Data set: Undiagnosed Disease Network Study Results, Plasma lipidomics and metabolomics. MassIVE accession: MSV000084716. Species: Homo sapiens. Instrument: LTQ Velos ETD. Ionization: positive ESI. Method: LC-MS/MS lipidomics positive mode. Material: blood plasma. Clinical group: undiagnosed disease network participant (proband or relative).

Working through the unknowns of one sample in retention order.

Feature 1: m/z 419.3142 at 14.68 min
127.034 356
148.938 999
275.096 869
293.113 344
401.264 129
The ion is C26H43O4+. This scan alone may not settle the call. Some main peaks are unassigned, so the spectrum may be mixed.

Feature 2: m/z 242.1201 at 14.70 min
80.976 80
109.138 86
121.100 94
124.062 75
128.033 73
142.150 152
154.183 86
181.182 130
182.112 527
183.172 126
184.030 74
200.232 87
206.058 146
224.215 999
Best ion formula, uncertain: C12H20NO2S+. This scan alone may not settle the call. Some main peaks are unassigned, so the spectrum may be mixed.

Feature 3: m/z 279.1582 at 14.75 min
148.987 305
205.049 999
The ion is C16H23O4+. This scan alone may not settle the call. Some main peaks are unassigned, so the spectrum may be mixed.

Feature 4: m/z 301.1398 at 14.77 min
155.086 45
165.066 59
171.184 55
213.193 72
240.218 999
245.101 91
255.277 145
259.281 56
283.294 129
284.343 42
Best ion formula, uncertain: C16H22NaO4+. This scan alone may not settle the call.

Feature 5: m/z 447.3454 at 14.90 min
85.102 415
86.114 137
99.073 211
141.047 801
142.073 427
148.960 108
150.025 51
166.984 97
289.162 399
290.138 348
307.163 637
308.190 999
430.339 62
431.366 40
Best ion formula, uncertain: C28H47O4+. This scan alone may not settle the call. Some main peaks are unassigned, so the spectrum may be mixed.

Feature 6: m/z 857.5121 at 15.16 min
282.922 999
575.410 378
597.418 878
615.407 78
The ion is C43H79NaO13P+. This scan alone may not settle the call.

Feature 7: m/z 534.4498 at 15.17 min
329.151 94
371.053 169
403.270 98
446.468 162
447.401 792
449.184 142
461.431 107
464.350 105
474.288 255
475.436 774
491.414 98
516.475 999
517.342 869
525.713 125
Best ion formula, uncertain: C33H60NO4+. This scan alone may not settle the call. Some main peaks are unassigned, so the spectrum may be mixed.

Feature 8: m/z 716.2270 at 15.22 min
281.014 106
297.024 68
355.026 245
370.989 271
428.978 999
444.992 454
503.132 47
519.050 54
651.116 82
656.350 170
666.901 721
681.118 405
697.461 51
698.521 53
Reads as siloxane background ion. This scan alone may not settle the call.

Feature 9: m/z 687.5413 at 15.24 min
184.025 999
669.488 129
The ion is C38H76N2O6P+. This scan alone may not settle the call.

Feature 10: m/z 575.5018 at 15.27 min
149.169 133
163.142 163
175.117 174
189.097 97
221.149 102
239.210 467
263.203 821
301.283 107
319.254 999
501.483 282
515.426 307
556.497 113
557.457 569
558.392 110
Best ion formula, uncertain: C37H67O4+. This scan alone may not settle the call.

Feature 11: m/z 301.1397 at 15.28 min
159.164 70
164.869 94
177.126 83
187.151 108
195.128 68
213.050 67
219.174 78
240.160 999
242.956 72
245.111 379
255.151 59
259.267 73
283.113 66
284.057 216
The ion is C16H22NaO4+. Another ion of the same compound would help confirm this.

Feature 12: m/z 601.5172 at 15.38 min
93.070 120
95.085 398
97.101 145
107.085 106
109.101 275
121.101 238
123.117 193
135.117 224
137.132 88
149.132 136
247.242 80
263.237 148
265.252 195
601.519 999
Ion C39H69O4+, likely [M+H-H2O]+ of C39H70O5; structure open.
Peaks:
  93.070 C7H9+
  95.085 C7H11+
  97.101 C7H13+
  107.085 C8H11+
  109.101 C8H13+
  121.101 C9H13+
  123.117 C9H15+
  135.117 C10H15+
  137.132 C10H17+
  149.132 C11H17+
  247.242 C18H31+
  263.237 C18H31O+
  265.252 C18H33O+
  601.519 precursor

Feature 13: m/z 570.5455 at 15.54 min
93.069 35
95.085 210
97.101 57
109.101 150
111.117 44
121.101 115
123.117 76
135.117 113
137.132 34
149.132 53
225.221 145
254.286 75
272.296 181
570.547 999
Fragments with one fitting formula: 149.132 C11H17+, 137.132 C10H17+, 135.117 C10H15+, 123.117 C9H15+, 121.101 C9H13+, 111.117 C8H15+, 109.101 C8H13+, 97.101 C7H13+, 95.085 C7H11+, 93.069 C7H9+.

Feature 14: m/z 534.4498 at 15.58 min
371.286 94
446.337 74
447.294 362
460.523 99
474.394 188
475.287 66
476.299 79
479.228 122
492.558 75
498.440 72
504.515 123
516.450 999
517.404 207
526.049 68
Best ion formula, uncertain: C33H60NO4+. This scan alone may not settle the call. Some main peaks are unassigned, so the spectrum may be mixed.

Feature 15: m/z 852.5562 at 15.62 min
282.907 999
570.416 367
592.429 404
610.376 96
Best ion formula, uncertain: C43H83NO13P+. Another ion of the same compound would help confirm this. Some main peaks are unassigned, so the spectrum may be mixed.

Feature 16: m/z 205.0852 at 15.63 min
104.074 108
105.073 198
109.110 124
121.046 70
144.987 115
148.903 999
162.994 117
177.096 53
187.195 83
The ion is C12H13O3+. This scan alone may not settle the call. Some main peaks are unassigned, so the spectrum may be mixed.

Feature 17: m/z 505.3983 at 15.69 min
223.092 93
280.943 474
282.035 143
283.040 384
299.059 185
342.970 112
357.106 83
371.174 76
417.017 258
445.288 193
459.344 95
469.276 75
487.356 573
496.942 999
Best ion formula, uncertain: C30H53N2O4+. This scan alone may not settle the call. Some main peaks are unassigned, so the spectrum may be mixed.

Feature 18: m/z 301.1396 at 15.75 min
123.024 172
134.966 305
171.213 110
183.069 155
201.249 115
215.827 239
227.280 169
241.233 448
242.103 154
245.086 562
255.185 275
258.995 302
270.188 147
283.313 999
Best ion formula, uncertain: C16H22NaO4+. This scan alone may not settle the call.

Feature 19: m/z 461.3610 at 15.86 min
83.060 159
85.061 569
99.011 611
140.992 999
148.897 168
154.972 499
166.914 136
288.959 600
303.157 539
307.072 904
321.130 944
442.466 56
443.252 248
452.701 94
Best ion formula, uncertain: C29H49O4+. This scan alone may not settle the call. Some main peaks are unassigned, so the spectrum may be mixed.

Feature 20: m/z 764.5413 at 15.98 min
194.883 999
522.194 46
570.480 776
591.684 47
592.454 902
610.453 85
Best ion formula, uncertain: C40H79NO10P+. This scan alone may not settle the call.

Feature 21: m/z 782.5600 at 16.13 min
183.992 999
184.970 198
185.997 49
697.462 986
Best ion formula, uncertain: C44H79NO8P+. What was isolated is the M+2 isotope of that ion.

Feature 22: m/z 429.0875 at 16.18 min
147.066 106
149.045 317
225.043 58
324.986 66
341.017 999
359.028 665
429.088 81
Reads as siloxane background ion.

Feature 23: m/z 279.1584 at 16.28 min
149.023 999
Ion C16H23O4+, likely [M+H]+ of C16H22O4; structure open. Likely class: Benzene and substituted derivatives.
Structure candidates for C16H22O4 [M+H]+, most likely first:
  Dibutyl phthalate, CCCCOC(=O)c1ccccc1C(=O)OCCCC, p=27%
  Diisobutyl phthalate, CC(C)COC(=O)c1ccccc1C(=O)OCC(C)C, p=6%
  Octyl hydrogen phthalate, CCCCCCCCOC(=O)c1ccccc1C(=O)O, p=5%
  something else, p=62%
Peaks:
  149.023 C8H5O3+

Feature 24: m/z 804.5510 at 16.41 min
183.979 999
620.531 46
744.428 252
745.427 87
A weak lead: PC 38:7, C46H78NO8P, [M+H]+. This scan alone may not settle the call.

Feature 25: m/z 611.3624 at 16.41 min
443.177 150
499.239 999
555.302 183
Best ion formula, uncertain: C40H52O3P+. Likely class: Benzene and substituted derivatives.
Structure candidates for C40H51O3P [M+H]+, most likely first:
  CC(C)(C)c1ccc(OP(Oc2ccc(-c3ccccc3)cc2)Oc2ccc(C(C)(C)C)cc2C(C)(C)C)c(C(C)(C)C)c1 (in silico), p=10%
  something else, p=90%
Peaks:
  443.177 C28H28O3P+
  499.239 C32H36O3P+
  555.302 C36H44O3P+ (C4H8 lost)

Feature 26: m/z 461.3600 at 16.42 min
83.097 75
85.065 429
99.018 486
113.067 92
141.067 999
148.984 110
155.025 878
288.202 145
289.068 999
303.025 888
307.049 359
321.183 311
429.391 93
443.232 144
Best ion formula, uncertain: C29H49O4+. This scan alone may not settle the call. Some main peaks are unassigned, so the spectrum may be mixed.

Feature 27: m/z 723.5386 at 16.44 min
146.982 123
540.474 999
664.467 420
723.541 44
A weak lead: SM 34:2;O2, C39H77N2O6P, [M+Na]+.
Peaks:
  146.982 C2H5NaO4P+
  664.467 C36H68NNaO6P+ (C3H9N lost)
  723.541 precursor

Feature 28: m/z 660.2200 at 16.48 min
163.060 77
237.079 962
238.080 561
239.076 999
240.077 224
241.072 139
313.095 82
Tentative formulas, best first: C31H38N3O11S+ 0.14.

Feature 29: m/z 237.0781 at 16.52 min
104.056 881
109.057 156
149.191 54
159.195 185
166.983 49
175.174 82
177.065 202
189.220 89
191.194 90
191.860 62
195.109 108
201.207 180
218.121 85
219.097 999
Best ion formula, uncertain: C12H14ClN2O+. This scan alone may not settle the call. Some main peaks are unassigned, so the spectrum may be mixed.
